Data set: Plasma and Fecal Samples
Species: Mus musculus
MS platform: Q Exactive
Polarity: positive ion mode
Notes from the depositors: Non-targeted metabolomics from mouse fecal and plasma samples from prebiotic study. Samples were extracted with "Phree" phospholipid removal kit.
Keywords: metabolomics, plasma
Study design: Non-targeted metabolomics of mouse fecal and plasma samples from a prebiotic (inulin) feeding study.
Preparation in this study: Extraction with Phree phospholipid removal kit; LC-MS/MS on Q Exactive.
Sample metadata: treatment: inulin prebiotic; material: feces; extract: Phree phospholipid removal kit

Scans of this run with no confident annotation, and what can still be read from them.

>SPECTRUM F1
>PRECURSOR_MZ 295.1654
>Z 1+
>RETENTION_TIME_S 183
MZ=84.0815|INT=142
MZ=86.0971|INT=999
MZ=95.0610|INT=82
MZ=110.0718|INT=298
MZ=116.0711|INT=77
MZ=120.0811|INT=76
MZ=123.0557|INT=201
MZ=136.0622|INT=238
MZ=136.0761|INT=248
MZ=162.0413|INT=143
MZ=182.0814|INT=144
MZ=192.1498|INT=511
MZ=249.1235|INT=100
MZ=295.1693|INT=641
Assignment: Precursor loses C2H6O to 249.1235. Low-mass fragments fit 136.0761 C8H10NO+, 136.0622 C5H6N5+, 123.0557 C6H7N2O+, 120.0811 C8H10N+, 116.0711 C5H10NO2+, 95.0610 C5H7N2+, 86.0971 C5H12N+, 84.0815 C5H10N+. Commonly read as 136.0761 (tyrosine immonium), 136.0622 (protonated adenine), 86.0971 (leucine or isoleucine immonium), though other structures fit.

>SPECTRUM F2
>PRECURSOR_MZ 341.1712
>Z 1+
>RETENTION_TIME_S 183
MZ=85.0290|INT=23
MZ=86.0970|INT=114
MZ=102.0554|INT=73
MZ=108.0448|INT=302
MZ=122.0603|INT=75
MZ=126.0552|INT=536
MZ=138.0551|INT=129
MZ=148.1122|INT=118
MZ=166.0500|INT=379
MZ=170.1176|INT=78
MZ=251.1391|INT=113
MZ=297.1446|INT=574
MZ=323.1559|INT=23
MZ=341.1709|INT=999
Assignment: Reads as metal adduct ion. Confidence 0.56.

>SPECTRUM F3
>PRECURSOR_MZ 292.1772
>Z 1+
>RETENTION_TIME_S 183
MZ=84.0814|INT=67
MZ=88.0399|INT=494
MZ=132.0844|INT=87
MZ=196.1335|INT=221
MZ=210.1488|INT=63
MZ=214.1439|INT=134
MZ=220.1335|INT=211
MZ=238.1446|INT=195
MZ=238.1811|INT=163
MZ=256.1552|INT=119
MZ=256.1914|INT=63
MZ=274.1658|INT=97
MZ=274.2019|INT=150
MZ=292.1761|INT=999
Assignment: C13H27N2O3S+; most likely C13H26N2O3S as [M+H]+. No structure assigned. What was isolated is the M+1 isotope of that ion. Confidence 0.84.

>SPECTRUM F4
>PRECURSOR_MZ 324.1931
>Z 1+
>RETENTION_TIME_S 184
MZ=86.0971|INT=32 <C5H12N+>
MZ=121.0763|INT=183 <C7H9N2+>
MZ=147.0918|INT=264 <C9H11N2+>
MZ=149.0711|INT=168 <C8H9N2O+>
MZ=149.1074|INT=31 <C9H13N2+>
MZ=165.1024|INT=506 <C9H13N2O+>
MZ=167.0816|INT=41 <C8H11N2O2+>
MZ=175.0870|INT=20
MZ=211.1078|INT=108 <C10H15N2O3+>
MZ=234.1605|INT=23 <C13H20N3O+ (C3H6O3 lost)>
MZ=278.1861|INT=25 <C15H24N3O2+ (CH2O2 lost)>
MZ=280.1657|INT=124 <C14H22N3O3+ (C2H4O lost)>
MZ=306.1823|INT=42 <C16H24N3O3+ (H2O lost)>
MZ=324.1919|INT=999 <precursor>
Assignment: C16H26N3O4+; most likely C16H25N3O4 as [M+H]+. No structure assigned. Confidence 0.80.

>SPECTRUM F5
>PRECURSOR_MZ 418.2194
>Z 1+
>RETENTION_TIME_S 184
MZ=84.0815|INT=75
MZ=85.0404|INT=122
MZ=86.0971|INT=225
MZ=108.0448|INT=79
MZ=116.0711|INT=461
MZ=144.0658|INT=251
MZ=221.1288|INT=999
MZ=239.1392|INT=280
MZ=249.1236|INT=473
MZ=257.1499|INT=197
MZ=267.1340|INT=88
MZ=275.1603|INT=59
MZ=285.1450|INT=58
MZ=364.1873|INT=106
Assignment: Candidate ion formulas, none certain: C19H28N7O4+ (100% of fragment height). Precursor loses 3 H2O to 364.1873. Low-mass fragments fit 144.0658 C6H10NO3+, 116.0711 C5H10NO2+, 108.0448 C6H6NO+, 86.0971 C5H12N+, 85.0404 C3H5N2O+, 84.0815 C5H10N+. Commonly read as 86.0971 (leucine or isoleucine immonium), though other structures fit.

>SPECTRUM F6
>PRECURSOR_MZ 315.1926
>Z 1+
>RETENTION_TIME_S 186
MZ=81.0706|INT=15
MZ=83.0610|INT=16
MZ=84.0814|INT=13
MZ=86.0970|INT=26 <C5H12N+>
MZ=111.0557|INT=373 <C5H7N2O+>
MZ=116.0710|INT=34 <C5H10NO2+>
MZ=141.1275|INT=13
MZ=157.0609|INT=481 <C6H9N2O3+>
MZ=183.1494|INT=20 <C10H19N2O+>
MZ=194.0636|INT=20
MZ=269.1509|INT=12
MZ=269.1863|INT=41 <C14H25N2O3+ (CH2O2 lost)>
MZ=297.1814|INT=36 <C15H25N2O4+ (H2O lost)>
MZ=315.1917|INT=999 <precursor>
Assignment: Tentative composition C15H27N2O5+. This scan alone may not settle the call. Confidence 0.63.

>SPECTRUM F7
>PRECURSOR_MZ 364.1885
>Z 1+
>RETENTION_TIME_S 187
MZ=84.0815|INT=186 <C5H10N+>
MZ=86.0971|INT=519 <C5H12N+>
MZ=116.0711|INT=510 <C5H10NO2+>
MZ=120.0811|INT=244 <C8H10N+>
MZ=129.1026|INT=149 <C6H13N2O+>
MZ=166.0864|INT=186 <C9H12NO2+>
MZ=171.1129|INT=666 <C8H15N2O2+>
MZ=199.1080|INT=551 <C9H15N2O3+>
MZ=221.1287|INT=745 <C12H17N2O2+>
MZ=249.1235|INT=182 <C13H17N2O3+>
MZ=267.1341|INT=402 <C13H19N2O4+ (C5H7NO lost)>
MZ=328.1772|INT=132
MZ=346.1815|INT=249
MZ=364.1875|INT=999 <precursor>
Assignment: C18H26N3O5+; most likely C18H25N3O5 as [M+H]+. No structure assigned. Confidence 0.86.
Candidates for C18H25N3O5 [M+H]+, with the chance of each: Pro-Thr-Phe, CC(O)C(NC(=O)C1CCCN1)C(=O)NC(Cc1ccccc1)C(=O)O, p=48% | something else, p=52%

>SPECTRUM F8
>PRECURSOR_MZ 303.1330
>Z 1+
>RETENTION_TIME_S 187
MZ=84.0815|INT=95 <C5H10N+>
MZ=86.0971|INT=129 <C5H12N+>
MZ=95.0610|INT=133 <C5H7N2+>
MZ=105.0704|INT=91 <C8H9+>
MZ=116.0710|INT=96 <C5H10NO2+>
MZ=144.0657|INT=317 <C6H10NO3+>
MZ=158.1178|INT=710
MZ=162.0551|INT=66 <C9H8NO2+>
MZ=195.0919|INT=597 <C13H11N2+>
MZ=207.0920|INT=78 <C14H11N2+ (C2H8O4 lost)>
MZ=214.1440|INT=98
MZ=257.0922|INT=158 <C14H13N2O3+ (C2H6O lost)>
MZ=285.1236|INT=953 <C16H17N2O3+ (H2O lost)>
MZ=303.1361|INT=999 <precursor>
Assignment: C16H19N2O4+; most likely C16H18N2O4 as [M+H]+. No structure assigned. This scan alone may not settle the call. Confidence 0.80.
Candidates for C16H18N2O4 [M+H]+, with the chance of each: Aspergillspin B, OCC(O)C(O)CC(O)c1nccc2c1[nH]c1ccccc12, p=43% | something else, p=57%

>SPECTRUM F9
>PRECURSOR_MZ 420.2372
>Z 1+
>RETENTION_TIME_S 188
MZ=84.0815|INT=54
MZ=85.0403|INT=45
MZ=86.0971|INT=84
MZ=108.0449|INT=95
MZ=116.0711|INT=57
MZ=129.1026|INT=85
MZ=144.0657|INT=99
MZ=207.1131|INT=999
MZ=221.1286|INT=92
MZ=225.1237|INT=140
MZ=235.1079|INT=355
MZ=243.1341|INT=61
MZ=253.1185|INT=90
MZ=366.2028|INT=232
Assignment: Low-mass fragments fit 144.0657 C6H10NO3+, 129.1026 C6H13N2O+, 116.0711 C5H10NO2+, 108.0449 C6H6NO+, 86.0971 C5H12N+, 84.0815 C5H10N+.

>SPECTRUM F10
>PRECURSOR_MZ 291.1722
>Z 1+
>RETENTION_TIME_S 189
MZ=84.0814|INT=118 <C5H10N+>
MZ=86.0971|INT=42 <C5H12N+>
MZ=98.0970|INT=359 <C6H12N+>
MZ=100.0762|INT=35 <C5H10NO+>
MZ=105.0703|INT=171 <C8H9+>
MZ=116.0710|INT=23 <C5H10NO2+>
MZ=129.1025|INT=27 <C6H13N2O+>
MZ=132.0844|INT=258
MZ=213.1389|INT=187 <C14H17N2+ (C2H6O3 lost)>
MZ=247.1737|INT=37
MZ=273.1603|INT=185 <C16H21N2O2+ (H2O lost)>
MZ=273.1886|INT=34
MZ=274.1069|INT=41
MZ=291.1704|INT=999 <precursor>
Assignment: C16H23N2O3+; most likely C16H22N2O3 as [M+H]+. No structure assigned. Confidence 0.76.

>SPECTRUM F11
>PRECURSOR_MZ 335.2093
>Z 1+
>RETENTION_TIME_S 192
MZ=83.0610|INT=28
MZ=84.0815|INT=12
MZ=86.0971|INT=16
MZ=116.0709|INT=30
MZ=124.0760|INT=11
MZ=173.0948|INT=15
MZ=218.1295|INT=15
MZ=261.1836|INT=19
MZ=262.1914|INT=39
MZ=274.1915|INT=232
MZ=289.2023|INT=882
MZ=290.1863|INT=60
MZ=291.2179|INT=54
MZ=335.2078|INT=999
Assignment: Candidate ion formulas, none certain: C17H27N4O3+ (97% of fragment height).

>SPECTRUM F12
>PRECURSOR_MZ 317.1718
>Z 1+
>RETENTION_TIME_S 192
MZ=84.0814|INT=182 <C5H10N+>
MZ=86.0971|INT=568 <C5H12N+>
MZ=100.0762|INT=306 <C5H10NO+>
MZ=105.0704|INT=475 <C8H9+>
MZ=110.0718|INT=161
MZ=116.0710|INT=142 <C5H10NO2+>
MZ=128.0709|INT=221 <C6H10NO2+>
MZ=130.0865|INT=862 <C6H12NO2+>
MZ=140.0708|INT=178 <C7H10NO2+>
MZ=158.0814|INT=999 <C7H12NO3+>
MZ=158.1177|INT=481 <C8H16NO2+>
MZ=271.1658|INT=421 <C13H23N2O4+ (CH2O2 lost)>
MZ=281.1862|INT=182
MZ=299.1964|INT=249
Assignment: Tentative composition C14H25N2O6+. Confidence 0.67.

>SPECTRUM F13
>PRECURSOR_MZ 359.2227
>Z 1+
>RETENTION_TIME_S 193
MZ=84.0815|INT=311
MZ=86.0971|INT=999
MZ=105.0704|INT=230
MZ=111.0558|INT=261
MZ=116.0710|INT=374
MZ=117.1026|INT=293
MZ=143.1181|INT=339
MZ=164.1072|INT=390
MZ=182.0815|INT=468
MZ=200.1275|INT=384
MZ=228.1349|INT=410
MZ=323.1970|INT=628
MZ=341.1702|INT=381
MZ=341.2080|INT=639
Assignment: Low-mass fragments fit 143.1181 C7H15N2O+, 117.1026 C5H13N2O+, 116.0710 C5H10NO2+, 111.0558 C5H7N2O+, 105.0704 C8H9+, 86.0971 C5H12N+, 84.0815 C5H10N+. Commonly read as 86.0971 (leucine or isoleucine immonium), 84.0815 (lysine or pipecolate immonium), though other structures fit.

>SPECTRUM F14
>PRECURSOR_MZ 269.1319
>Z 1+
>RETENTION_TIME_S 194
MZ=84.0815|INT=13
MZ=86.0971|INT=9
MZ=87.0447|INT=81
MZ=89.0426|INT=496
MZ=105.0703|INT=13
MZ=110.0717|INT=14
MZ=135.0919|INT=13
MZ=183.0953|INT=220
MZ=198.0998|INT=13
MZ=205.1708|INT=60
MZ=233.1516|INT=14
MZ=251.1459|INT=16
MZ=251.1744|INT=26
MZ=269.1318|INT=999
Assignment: Candidate ion formulas, none certain: C13H21N2O2S+ (79% of fragment height). If right, neutral C13H20N2O2S, [M+H]+. Under C13H21N2O2S+: main product ions: 205.1708 C13H21N2+, 183.0953 C9H15N2S+, 89.0426 C4H9S+, 87.0447 C4H7O2+.

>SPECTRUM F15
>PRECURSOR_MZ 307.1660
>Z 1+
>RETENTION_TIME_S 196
MZ=84.0814|INT=136 <C5H10N+>
MZ=86.0971|INT=115 <C5H12N+>
MZ=114.0918|INT=130 <C6H12NO+>
MZ=116.0711|INT=131 <C5H10NO2+>
MZ=123.0556|INT=259 <C6H7N2O+>
MZ=144.0810|INT=999 <C10H10N+>
MZ=156.0810|INT=67 <C11H10N+>
MZ=158.0815|INT=100 <C7H12NO3+>
MZ=178.1593|INT=91 <C12H20N+>
MZ=185.1076|INT=379 <C12H13N2+>
MZ=260.1284|INT=160 <C15H18NO3+ (CH5NO lost)>
MZ=272.1283|INT=262 <C16H18NO3+ (H2O + NH3 lost)>
MZ=289.1547|INT=290 <C16H21N2O3+ (H2O lost)>
MZ=307.1655|INT=573 <precursor>
Assignment: Tentative composition C16H23N2O4+. This scan alone may not settle the call. Confidence 0.65.

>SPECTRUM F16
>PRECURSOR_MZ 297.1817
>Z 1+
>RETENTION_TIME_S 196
MZ=87.0447|INT=154 <C4H7O2+>
MZ=105.0704|INT=34 <C8H9+>
MZ=111.0557|INT=75 <C5H7N2O+>
MZ=134.0966|INT=36 <C9H12N+>
MZ=141.0660|INT=47 <C6H9N2O2+>
MZ=176.1071|INT=35 <C11H14NO+>
MZ=181.1336|INT=57 <C10H17N2O+>
MZ=197.0923|INT=95 <C9H13N2O3+>
MZ=211.1442|INT=73 <C11H19N2O2+ (C4H6O2 lost)>
MZ=227.1028|INT=108 <C10H15N2O4+ (C5H10 lost)>
MZ=267.1704|INT=362 <C14H23N2O3+ (CH2O lost)>
MZ=279.1394|INT=34
MZ=279.1708|INT=44 <C15H23N2O3+ (H2O lost)>
MZ=297.1809|INT=999 <precursor>
Assignment: Tentative composition C15H25N2O4+. Another ion of the same compound would help confirm this. Confidence 0.70.

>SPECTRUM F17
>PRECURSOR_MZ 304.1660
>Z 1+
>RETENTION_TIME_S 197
MZ=118.0502|INT=141 <C4H8NO3+>
MZ=127.0868|INT=48 <C6H11N2O+>
MZ=130.0653|INT=25
MZ=132.0809|INT=27
MZ=144.0810|INT=35
MZ=146.0601|INT=97 <C9H8NO+>
MZ=159.0918|INT=84 <C10H11N2+>
MZ=170.0600|INT=20
MZ=188.0707|INT=999 <C11H10NO2+>
MZ=205.0973|INT=744 <C11H13N2O2+ (C5H9NO lost)>
MZ=258.1618|INT=15
MZ=286.1624|INT=15
MZ=287.1390|INT=36
MZ=304.1661|INT=193 <precursor>
Assignment: [M+H]+ of C16H21N3O3; probably Val-trp, CC(C)C(N)C(=O)NC(Cc1c[nH]c2ccccc12)C(=O)O or a near isomer. Confidence 0.74.
Candidates for C16H21N3O3 [M+H]+, with the chance of each: Val-trp, CC(C)C(N)C(=O)NC(Cc1c[nH]c2ccccc12)C(=O)O, p=24% | tryptophylvaline, CC(C)C(NC(=O)C(N)Cc1c[nH]c2ccccc12)C(=O)O, p=9% | something else, p=67%

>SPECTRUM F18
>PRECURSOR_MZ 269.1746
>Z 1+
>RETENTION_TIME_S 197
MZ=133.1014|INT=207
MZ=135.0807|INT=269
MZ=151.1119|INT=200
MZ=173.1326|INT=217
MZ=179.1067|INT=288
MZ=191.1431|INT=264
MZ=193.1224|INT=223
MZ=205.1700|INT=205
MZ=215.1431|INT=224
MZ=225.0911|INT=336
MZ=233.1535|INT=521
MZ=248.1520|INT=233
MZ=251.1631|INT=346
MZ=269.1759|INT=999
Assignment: Precursor loses 2 H2O to 233.1535, 3 H2O to 215.1431. Low-mass fragments fit 135.0807 C9H11O+, 133.1014 C10H13+.

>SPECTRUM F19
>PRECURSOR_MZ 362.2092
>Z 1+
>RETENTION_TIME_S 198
MZ=84.0815|INT=31
MZ=86.0971|INT=142 <C5H12N+>
MZ=110.0718|INT=15
MZ=116.0711|INT=999 <C5H10NO2+>
MZ=120.0812|INT=891 <C8H10N+>
MZ=129.1027|INT=13
MZ=185.1651|INT=72 <C10H21N2O+>
MZ=213.1600|INT=33
MZ=215.1388|INT=13
MZ=219.1495|INT=611 <C13H19N2O+>
MZ=247.1444|INT=171 <C14H19N2O2+>
MZ=344.2038|INT=35
MZ=344.2442|INT=19
MZ=362.2081|INT=59 <precursor>
Assignment: [M+H]+ of C19H27N3O4; a weak lead is Phe-Val-Pro, CC(C)C(NC(=O)C(N)Cc1ccccc1)C(=O)N1CCCC1C(=O)O or something close to it. Likely class: Carboxylic acids and derivatives. Confidence 0.51.
Candidates for C19H27N3O4 [M+H]+, with the chance of each: Phe-Val-Pro, CC(C)C(NC(=O)C(N)Cc1ccccc1)C(=O)N1CCCC1C(=O)O, p=9% | Val-Phe-Pro, CC(C)C(N)C(=O)NC(Cc1ccccc1)C(=O)N1CCCC1C(=O)O, p=7% | something else, p=84%

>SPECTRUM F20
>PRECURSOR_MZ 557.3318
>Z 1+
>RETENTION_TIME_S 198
MZ=84.0815|INT=104 <C5H10N+>
MZ=86.0971|INT=108 <C5H12N+>
MZ=112.1125|INT=206 <C7H14N+>
MZ=116.0711|INT=103 <C5H10NO2+>
MZ=129.1390|INT=150 <C7H17N2+>
MZ=151.0758|INT=56 <C9H11O2+>
MZ=191.0704|INT=601 <C11H11O3+>
MZ=198.0917|INT=57 <C13H12NO+>
MZ=248.1283|INT=131 <C14H18NO3+>
MZ=331.1404|INT=64 <C16H19N4O4+>
MZ=341.1497|INT=98 <C19H21N2O4+>
MZ=378.2393|INT=56 <C20H32N3O4+>
MZ=393.2462|INT=93 <C29H31N+•>
MZ=557.3354|INT=999 <precursor>
Assignment: Tentative composition C30H45N4O6+. Confidence 0.56.

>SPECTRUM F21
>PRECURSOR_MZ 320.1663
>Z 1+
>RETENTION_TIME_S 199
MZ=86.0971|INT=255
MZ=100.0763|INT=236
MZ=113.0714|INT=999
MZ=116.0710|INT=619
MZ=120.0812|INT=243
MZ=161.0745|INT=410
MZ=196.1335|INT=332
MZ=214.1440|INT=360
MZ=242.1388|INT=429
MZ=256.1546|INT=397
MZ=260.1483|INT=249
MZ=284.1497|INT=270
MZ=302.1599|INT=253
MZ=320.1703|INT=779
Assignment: Low-mass fragments fit 120.0812 C8H10N+, 116.0710 C5H10NO2+, 113.0714 C5H9N2O+, 100.0763 C5H10NO+, 86.0971 C5H12N+. Commonly read as 120.0812 (phenylalanine immonium), 86.0971 (leucine or isoleucine immonium), though other structures fit.

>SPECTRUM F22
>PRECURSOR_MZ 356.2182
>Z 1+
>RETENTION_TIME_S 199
MZ=84.0815|INT=122 <C5H10N+>
MZ=86.0971|INT=307 <C5H12N+>
MZ=110.0718|INT=279 <C5H8N3+>
MZ=114.0555|INT=173 <C5H8NO2+>
MZ=116.0711|INT=136 <C5H10NO2+>
MZ=152.0820|INT=95 <C7H10N3O+>
MZ=225.1236|INT=95 <C11H17N2O3+>
MZ=268.1900|INT=606
MZ=285.2176|INT=114 <C15H29N2O3+ (C2HNO2 lost)>
MZ=310.2124|INT=159 <C16H28N3O3+ (CH2O2 lost)>
MZ=314.2078|INT=143 <C15H28N3O4+ (C2H2O lost)>
MZ=338.1561|INT=140
MZ=339.2646|INT=250
MZ=356.2191|INT=999 <precursor>
Assignment: The ion is C17H30N3O5+. This scan alone may not settle the call. Confidence 0.97.

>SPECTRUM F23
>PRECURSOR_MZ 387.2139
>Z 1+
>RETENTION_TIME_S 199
MZ=82.0531|INT=8
MZ=83.0611|INT=15 <C4H7N2+>
MZ=84.0815|INT=25 <C5H10N+>
MZ=86.0971|INT=44 <C5H12N+>
MZ=97.0655|INT=7
MZ=111.0557|INT=280 <C5H7N2O+>
MZ=116.0710|INT=29 <C5H10NO2+>
MZ=129.1026|INT=9
MZ=157.0610|INT=374 <C6H9N2O3+>
MZ=288.2005|INT=8
MZ=341.2074|INT=46 <C17H29N2O5+ (CH2O2 lost)>
MZ=369.2013|INT=11
MZ=369.2392|INT=15
MZ=387.2130|INT=999 <precursor>
Assignment: Tentative composition C18H31N2O7+. Confidence 0.60.

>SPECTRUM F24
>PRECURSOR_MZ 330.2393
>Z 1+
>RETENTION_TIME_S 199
MZ=84.0815|INT=25
MZ=86.0971|INT=999 <C5H12N+>
MZ=105.0704|INT=16
MZ=116.0711|INT=37
MZ=118.0867|INT=29
MZ=129.1026|INT=16
MZ=136.0759|INT=102 <C8H10NO+>
MZ=137.0794|INT=77
MZ=185.1650|INT=877 <C10H21N2O+>
MZ=195.1379|INT=24
MZ=213.1601|INT=408 <C11H21N2O2+>
MZ=217.1548|INT=130 <C10H21N2O3+>
MZ=284.1658|INT=20
MZ=295.1209|INT=15
Assignment: [M+H]+ of C16H31N3O4; a weak lead is Ile-Val-Val, CCC(C)C(N)C(=O)NC(C(=O)NC(C(=O)O)C(C)C)C(C)C or something close to it. Confidence 0.52.
Candidates for C16H31N3O4 [M+H]+, with the chance of each: Ile-Val-Val, CCC(C)C(N)C(=O)NC(C(=O)NC(C(=O)O)C(C)C)C(C)C, p=22% | Leu-Val-Val, CC(C)CC(N)C(=O)NC(C(=O)NC(C(=O)O)C(C)C)C(C)C, p=19% | Val-Leu-Val, CC(C)CC(NC(=O)C(N)C(C)C)C(=O)NC(C(=O)O)C(C)C, p=3% | something else, p=56%

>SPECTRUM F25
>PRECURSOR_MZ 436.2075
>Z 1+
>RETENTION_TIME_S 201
MZ=110.0717|INT=113 <C5H8N3+>
MZ=150.0915|INT=655 <C9H12NO+>
MZ=168.1020|INT=116 <C9H14NO2+>
MZ=186.1126|INT=662 <C9H16NO3+>
MZ=188.0707|INT=219 <C11H10NO2+>
MZ=195.1130|INT=141 <C10H15N2O2+>
MZ=205.0974|INT=111 <C11H13N2O2+>
MZ=210.0916|INT=177 <C14H12NO+>
MZ=283.1079|INT=219
MZ=364.1657|INT=135 <C21H22N3O3+ (H8O4 lost)>
MZ=382.1764|INT=999 <C21H24N3O4+ (3 H2O lost)>
MZ=400.1869|INT=143 <C21H26N3O5+ (2 H2O lost)>
MZ=418.1973|INT=109 <C21H28N3O6+ (H2O lost)>
MZ=436.2128|INT=132 <precursor>
Assignment: Tentative composition C21H30N3O7+. Another ion of the same compound would help confirm this. Confidence 0.87.

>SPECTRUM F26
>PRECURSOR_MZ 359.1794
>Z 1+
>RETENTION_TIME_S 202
MZ=84.0814|INT=149 <C5H10N+>
MZ=86.0971|INT=281 <C5H12N+>
MZ=116.0710|INT=126 <C5H10NO2+>
MZ=154.0864|INT=212 <C8H12NO2+>
MZ=182.0814|INT=923 <C9H12NO3+>
MZ=200.0920|INT=245 <C9H14NO4+>
MZ=200.1278|INT=74 <C10H18NO3+>
MZ=214.1075|INT=280 <C10H16NO4+>
MZ=295.1662|INT=92 <C15H23N2O4+ (CH2O2 + H2O lost)>
MZ=313.1763|INT=315 <C15H25N2O5+ (CH2O2 lost)>
MZ=323.1965|INT=163
MZ=341.1717|INT=999 <C16H25N2O6+ (H2O lost)>
MZ=341.2087|INT=193
MZ=359.1782|INT=190 <precursor>
Assignment: Tentative composition C16H27N2O7+. Confidence 0.54.

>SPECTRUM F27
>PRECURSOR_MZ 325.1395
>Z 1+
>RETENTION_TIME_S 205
MZ=81.0342|INT=116 <C5H5O+>
MZ=84.0814|INT=15
MZ=86.0970|INT=14
MZ=99.0446|INT=64 <C5H7O2+>
MZ=117.0549|INT=20
MZ=147.0919|INT=15
MZ=150.0551|INT=19
MZ=173.0710|INT=21
MZ=175.0868|INT=60 <C10H11N2O+>
MZ=191.0816|INT=999 <C10H11N2O2+>
MZ=233.0921|INT=13
MZ=289.1184|INT=26
MZ=307.1288|INT=380 <C15H19N2O5+ (H2O lost)>
MZ=325.1385|INT=237 <precursor>
Assignment: [M+H]+ of C15H20N2O6, probably Quinoxalinedione + 2Methyl +, Cc1cc2[nH]c(=O)c(=O)n(CC(O)C(O)C(O)CO)c2cc1C. Confidence 0.84.
Candidates for C15H20N2O6 [M+H]+, with the chance of each: Quinoxalinedione + 2Methyl +, Cc1cc2[nH]c(=O)c(=O)n(CC(O)C(O)C(O)CO)c2cc1C, p=84% | something else, p=16%

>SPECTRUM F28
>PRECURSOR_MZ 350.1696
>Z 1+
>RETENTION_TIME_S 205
MZ=84.0814|INT=28
MZ=86.0971|INT=38
MZ=116.0710|INT=63 <C5H10NO2+>
MZ=120.0812|INT=29
MZ=140.0319|INT=73 <C4H7NNaO3+>
MZ=188.1281|INT=37
MZ=190.1228|INT=70 <C12H16NO+>
MZ=191.1266|INT=116
MZ=207.1126|INT=29
MZ=237.0847|INT=972 <C9H14N2NaO4+>
MZ=253.1308|INT=41
MZ=314.1592|INT=37
MZ=332.1696|INT=118
MZ=350.1691|INT=999 <precursor>
Assignment: C15H25N3NaO5+; most likely C15H25N3O5 as [M+Na]+. No structure assigned. Confidence 0.73.

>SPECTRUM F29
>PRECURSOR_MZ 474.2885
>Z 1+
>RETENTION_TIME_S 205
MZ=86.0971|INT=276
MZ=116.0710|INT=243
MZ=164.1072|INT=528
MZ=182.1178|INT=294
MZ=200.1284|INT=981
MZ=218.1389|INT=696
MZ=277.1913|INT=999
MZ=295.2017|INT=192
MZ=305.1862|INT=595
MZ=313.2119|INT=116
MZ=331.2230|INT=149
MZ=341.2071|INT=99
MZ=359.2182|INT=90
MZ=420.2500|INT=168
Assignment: Low-mass fragments fit 116.0710 C5H10NO2+, 86.0971 C5H12N+. Commonly read as 86.0971 (leucine or isoleucine immonium), though other structures fit.
